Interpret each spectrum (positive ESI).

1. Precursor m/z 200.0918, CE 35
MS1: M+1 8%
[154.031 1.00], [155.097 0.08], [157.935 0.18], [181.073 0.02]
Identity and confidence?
Best ion formula, uncertain: C9H14NO4+. This scan alone may not settle the call. Some main peaks are unassigned, so the spectrum may be mixed. RT 1029 s.

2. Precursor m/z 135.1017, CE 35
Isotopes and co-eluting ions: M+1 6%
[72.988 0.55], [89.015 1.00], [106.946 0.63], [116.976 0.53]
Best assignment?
Best ion formula, uncertain: C6H15O3+. Some main peaks are unassigned, so the spectrum may be mixed. RT 1029 s.

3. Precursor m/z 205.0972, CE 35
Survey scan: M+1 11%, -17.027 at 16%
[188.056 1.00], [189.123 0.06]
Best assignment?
Best ion formula, uncertain: C11H13N2O2+. This scan alone may not settle the call. Some main peaks are unassigned, so the spectrum may be mixed. RT 1034 s.

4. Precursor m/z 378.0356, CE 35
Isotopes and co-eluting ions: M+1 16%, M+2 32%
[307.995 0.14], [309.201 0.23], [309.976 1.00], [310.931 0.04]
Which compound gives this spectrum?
Reads as inorganic or metal-containing ion. This scan alone may not settle the call. RT 1036 s.

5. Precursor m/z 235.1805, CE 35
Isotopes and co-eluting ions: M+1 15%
[86.095 1.00] <C5H12N+>, [87.061 0.06]
Which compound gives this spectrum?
Best ion formula, uncertain: C14H23N2O+. RT 1047 s.

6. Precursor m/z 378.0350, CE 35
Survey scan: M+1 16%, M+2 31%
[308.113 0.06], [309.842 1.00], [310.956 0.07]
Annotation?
Reads as inorganic or metal-containing ion. This scan alone may not settle the call. RT 1055 s.

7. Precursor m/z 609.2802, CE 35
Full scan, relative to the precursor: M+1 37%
[174.196 0.03], [192.089 0.03], [195.070 0.18], [196.173 0.05], [236.190 0.07], [337.248 0.03], [365.203 0.09] <C26H25N2+>, [366.192 0.14] <C19H28NO6+>, [368.280 0.10], [369.294 0.10], [397.221 0.67], [398.268 0.97] <C25H36NO3+>, [434.247 0.03], [435.988 0.14], [437.208 0.11], [448.237 0.76], [449.223 1.00] <C30H29N2O2+>, [561.154 0.02], [577.281 0.08], [578.296 0.36], [592.374 0.04], [593.396 0.04]
Identity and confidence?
Tentatively Reserpine, COC(=O)C1C2CC3c4[nH]c5cc(OC)ccc5c4CCN3CC2CC(OC(=O)c2cc(OC)c(OC)c(OC)c2)C1OC (C33H40N2O9, [M+H]+). This scan alone may not settle the call. RT 1066 s.
Ranked candidates for C33H40N2O9 [M+H]+: 52% Reserpine, COC(=O)C1C2CC3c4[nH]c5cc(OC)ccc5c4CCN3CC2CC(OC(=O)c2cc(OC)c(OC)c(OC)c2)C1OC | 5% Methoserpidine, COC(=O)C1C2CC3c4[nH]c5ccc(OC)cc5c4CCN3CC2CC(OC(=O)c2cc(OC)c(OC)c(OC)c2)C1OC | 43% something else

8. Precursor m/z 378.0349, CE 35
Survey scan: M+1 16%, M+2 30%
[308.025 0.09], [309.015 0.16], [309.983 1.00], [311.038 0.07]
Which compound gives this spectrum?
Reads as inorganic or metal-containing ion. This scan alone may not settle the call. RT 1072 s.

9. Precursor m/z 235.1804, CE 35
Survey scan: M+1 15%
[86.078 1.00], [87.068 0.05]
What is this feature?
Best ion formula, uncertain: C14H23N2O+. Some main peaks are unassigned, so the spectrum may be mixed. RT 1080 s.

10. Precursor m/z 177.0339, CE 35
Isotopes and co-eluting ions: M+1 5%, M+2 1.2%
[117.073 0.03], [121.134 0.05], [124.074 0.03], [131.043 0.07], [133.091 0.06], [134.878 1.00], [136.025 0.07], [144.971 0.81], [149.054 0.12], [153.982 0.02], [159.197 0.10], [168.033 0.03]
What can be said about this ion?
Reads as inorganic or metal-containing ion. This scan alone may not settle the call. RT 1086 s.

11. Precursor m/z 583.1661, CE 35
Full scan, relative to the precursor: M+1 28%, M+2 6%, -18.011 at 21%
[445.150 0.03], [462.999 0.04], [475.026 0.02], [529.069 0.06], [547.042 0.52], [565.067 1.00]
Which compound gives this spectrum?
Best ion formula, uncertain: C26H31O15+. Another ion of the same compound would help confirm this. Some main peaks are unassigned, so the spectrum may be mixed. RT 1096 s.

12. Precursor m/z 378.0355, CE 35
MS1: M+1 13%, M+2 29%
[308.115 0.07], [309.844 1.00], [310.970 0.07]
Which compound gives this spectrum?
Reads as inorganic or metal-containing ion. This scan alone may not settle the call. RT 1099 s.

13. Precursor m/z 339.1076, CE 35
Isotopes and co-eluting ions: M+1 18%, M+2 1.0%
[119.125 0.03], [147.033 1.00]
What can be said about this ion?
Reads as siloxane background ion. This scan alone may not settle the call. RT 1105 s.

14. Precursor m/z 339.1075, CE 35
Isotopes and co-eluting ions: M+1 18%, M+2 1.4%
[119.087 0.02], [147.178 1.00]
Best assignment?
Reads as siloxane background ion. This scan alone may not settle the call. RT 1106 s.

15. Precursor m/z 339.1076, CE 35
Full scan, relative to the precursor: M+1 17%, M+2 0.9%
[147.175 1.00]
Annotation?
Reads as siloxane background ion. This scan alone may not settle the call. RT 1108 s.

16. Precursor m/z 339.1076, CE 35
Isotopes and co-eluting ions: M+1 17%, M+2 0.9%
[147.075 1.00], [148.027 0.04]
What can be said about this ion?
Reads as siloxane background ion. This scan alone may not settle the call. RT 1109 s.

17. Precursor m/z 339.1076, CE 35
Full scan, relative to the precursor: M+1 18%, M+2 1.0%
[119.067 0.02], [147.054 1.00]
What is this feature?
Reads as siloxane background ion. This scan alone may not settle the call. RT 1110 s.

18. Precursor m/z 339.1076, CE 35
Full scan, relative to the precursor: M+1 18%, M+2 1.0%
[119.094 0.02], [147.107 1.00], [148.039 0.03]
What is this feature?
Reads as siloxane background ion. This scan alone may not settle the call. RT 1110 s.

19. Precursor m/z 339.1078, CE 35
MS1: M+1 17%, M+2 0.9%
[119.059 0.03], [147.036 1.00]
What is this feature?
Reads as siloxane background ion. This scan alone may not settle the call. RT 1111 s.

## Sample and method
Listed for the study as a whole: Jatropha curcas, blank sample
Acquired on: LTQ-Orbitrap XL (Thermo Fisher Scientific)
Run details: dev stage: stage 3; isolate: KDRI2022_SE15_JC0003; tissue: fruit; organism: Jatropha curcas
Dataset: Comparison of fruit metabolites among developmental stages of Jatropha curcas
